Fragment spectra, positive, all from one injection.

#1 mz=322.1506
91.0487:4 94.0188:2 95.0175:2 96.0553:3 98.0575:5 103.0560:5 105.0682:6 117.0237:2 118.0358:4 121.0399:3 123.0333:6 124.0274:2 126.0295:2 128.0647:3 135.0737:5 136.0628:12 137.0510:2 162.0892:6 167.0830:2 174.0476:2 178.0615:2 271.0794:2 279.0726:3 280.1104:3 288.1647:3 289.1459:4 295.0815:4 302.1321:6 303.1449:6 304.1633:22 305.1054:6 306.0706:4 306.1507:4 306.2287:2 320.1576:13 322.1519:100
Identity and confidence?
Neutral losses: H2S to 288.1647. Small ions: 96.0553 C4H6N3+. No confident formula. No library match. It comes off at 8.9 min.

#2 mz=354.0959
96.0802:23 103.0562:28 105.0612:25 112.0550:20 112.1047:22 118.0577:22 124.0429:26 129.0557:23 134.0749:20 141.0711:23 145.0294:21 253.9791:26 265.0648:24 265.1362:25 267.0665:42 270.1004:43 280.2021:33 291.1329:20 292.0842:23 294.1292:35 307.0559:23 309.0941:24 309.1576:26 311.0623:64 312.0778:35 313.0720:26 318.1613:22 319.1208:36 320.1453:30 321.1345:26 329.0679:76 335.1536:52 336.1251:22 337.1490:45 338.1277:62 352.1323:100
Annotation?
Small ions: 141.0711 C11H9+, 129.0557 C6H9O3+. No confident formula. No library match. It comes off at 8.2 min.

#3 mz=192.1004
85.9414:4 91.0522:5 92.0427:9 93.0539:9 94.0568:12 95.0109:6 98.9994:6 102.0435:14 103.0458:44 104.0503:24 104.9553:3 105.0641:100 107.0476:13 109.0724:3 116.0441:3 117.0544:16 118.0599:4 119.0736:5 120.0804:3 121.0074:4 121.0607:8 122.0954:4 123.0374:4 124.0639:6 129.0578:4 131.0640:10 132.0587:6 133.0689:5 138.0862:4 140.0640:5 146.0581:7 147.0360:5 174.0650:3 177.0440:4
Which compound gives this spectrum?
Small ions: 117.0544 C5H9O3+. No confident formula. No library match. It comes off at 8.5 min.

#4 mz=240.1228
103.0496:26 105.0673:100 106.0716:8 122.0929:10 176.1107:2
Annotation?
Best ion formula, uncertain: C12H18NO4+. Much of the strong signal is not assigned to this ion. It comes off at 8.9 min.

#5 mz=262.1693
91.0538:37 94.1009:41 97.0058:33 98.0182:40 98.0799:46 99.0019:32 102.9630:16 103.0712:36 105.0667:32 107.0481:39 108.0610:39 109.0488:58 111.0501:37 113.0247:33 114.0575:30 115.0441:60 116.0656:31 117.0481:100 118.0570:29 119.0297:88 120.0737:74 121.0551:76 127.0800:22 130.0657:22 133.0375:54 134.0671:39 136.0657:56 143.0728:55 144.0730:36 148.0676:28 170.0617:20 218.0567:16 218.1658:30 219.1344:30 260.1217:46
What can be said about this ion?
No confident formula. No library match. It comes off at 8.5 min.

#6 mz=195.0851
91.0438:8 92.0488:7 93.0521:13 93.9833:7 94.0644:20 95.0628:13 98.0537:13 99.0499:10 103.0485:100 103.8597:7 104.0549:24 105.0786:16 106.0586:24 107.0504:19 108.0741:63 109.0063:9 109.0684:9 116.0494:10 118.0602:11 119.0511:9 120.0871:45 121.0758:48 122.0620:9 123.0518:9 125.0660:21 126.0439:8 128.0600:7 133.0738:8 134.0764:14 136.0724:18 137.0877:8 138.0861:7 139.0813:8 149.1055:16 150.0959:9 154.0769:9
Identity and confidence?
Best ion formula, uncertain: C10H12NO3+. What was isolated is the M+1 isotope of that ion. It comes off at 8.4 min.

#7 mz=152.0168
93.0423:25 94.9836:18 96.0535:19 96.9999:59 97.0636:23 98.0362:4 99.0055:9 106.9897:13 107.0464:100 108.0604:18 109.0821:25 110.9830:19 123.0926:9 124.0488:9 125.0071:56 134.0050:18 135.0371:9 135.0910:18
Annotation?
Best ion formula, uncertain: C7H6NOS+. Much of the strong signal is not assigned to this ion. It comes off at 8.0 min.

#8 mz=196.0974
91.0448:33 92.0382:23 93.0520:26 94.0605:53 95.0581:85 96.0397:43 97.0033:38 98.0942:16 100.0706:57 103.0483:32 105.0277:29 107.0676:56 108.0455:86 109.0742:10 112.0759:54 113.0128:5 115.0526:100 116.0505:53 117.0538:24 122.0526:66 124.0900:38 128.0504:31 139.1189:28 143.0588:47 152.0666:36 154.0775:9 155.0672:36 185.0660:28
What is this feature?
Best ion formula, uncertain: C10H14NO3+. Much of the strong signal is not assigned to this ion. It comes off at 8.0 min.

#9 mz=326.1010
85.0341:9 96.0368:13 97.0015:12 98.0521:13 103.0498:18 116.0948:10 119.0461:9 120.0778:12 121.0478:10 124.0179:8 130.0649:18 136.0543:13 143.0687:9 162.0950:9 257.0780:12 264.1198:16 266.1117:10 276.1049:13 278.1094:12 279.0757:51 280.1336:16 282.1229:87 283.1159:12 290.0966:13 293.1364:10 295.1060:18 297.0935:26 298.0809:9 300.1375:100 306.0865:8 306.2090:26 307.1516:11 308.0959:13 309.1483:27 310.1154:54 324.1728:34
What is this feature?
Small ions: 130.0649 C9H8N+, 103.0498 C3H7N2O2+. No confident formula. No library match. It comes off at 8.2 min.

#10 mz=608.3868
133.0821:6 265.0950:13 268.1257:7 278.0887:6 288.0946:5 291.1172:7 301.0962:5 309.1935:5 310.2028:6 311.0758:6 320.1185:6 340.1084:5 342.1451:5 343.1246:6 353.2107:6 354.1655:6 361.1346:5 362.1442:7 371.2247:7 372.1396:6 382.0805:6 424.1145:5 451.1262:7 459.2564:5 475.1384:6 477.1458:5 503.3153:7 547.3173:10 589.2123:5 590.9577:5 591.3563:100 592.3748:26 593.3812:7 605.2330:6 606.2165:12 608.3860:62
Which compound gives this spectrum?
Candidate ion formulas, none certain: C32H54N3O8+ (71% of fragment height). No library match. It comes off at 8.6 min.

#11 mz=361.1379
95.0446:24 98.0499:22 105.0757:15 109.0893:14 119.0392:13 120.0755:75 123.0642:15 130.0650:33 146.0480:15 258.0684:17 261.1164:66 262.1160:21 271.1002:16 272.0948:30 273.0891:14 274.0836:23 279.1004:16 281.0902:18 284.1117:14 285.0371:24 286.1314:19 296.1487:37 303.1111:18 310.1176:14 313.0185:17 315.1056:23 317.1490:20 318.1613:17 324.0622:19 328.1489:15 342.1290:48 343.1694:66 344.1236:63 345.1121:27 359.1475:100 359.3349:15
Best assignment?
Neutral losses: CO2 to 317.1490. Small ions: 130.0650 C9H8N+. No confident formula. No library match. It comes off at 8.6 min.

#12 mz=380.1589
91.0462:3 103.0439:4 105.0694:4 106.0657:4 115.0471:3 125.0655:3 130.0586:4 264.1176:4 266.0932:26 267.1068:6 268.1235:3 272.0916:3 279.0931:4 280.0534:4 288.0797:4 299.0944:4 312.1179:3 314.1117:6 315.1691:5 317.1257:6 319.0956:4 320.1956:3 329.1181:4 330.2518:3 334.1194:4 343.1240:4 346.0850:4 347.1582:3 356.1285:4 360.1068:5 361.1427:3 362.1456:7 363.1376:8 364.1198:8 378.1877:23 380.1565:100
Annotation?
Small ions: 106.0657 C7H8N+, 105.0694 C8H9+. No confident formula. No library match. It comes off at 8.1 min.

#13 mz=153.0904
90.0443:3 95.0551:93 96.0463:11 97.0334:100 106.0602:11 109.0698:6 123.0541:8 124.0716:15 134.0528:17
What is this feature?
Best ion formula, uncertain: C9H13O2+. This scan alone may not settle the call. Much of the strong signal is not assigned to this ion. It comes off at 8.7 min.

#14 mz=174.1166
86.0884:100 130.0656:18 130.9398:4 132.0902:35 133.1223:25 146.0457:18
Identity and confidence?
Small ions: 130.0656 C9H8N+. No confident formula. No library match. It comes off at 8.0 min.

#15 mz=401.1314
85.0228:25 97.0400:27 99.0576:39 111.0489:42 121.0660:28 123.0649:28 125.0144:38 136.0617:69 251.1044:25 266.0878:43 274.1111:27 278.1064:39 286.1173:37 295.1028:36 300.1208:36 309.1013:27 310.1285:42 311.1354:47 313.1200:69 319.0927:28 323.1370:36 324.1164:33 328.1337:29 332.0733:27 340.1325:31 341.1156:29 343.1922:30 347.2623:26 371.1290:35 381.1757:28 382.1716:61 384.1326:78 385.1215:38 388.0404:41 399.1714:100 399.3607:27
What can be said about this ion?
Small ions: 121.0660 C8H9O+, 97.0400 C4H5N2O+. No confident formula. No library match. It comes off at 8.1 min.

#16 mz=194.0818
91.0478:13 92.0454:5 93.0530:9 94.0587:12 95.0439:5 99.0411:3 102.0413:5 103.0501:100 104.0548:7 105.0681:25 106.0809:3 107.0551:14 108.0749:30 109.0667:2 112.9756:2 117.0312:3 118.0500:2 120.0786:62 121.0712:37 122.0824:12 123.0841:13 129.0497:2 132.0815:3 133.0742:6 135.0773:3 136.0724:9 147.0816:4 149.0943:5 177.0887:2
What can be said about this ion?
The ion is C10H12NO3+. Much of the strong signal is not assigned to this ion. It comes off at 8.4 min.

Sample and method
Source: Niallia circulans
Instrument: micrOTOF-Q II
Preparation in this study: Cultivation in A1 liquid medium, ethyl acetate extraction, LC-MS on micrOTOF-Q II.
Medium: A1 liquid medium
Extract: ethyl acetate
Material: culture extract
Study: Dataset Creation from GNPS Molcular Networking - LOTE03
Keywords: Marine, Bacteria
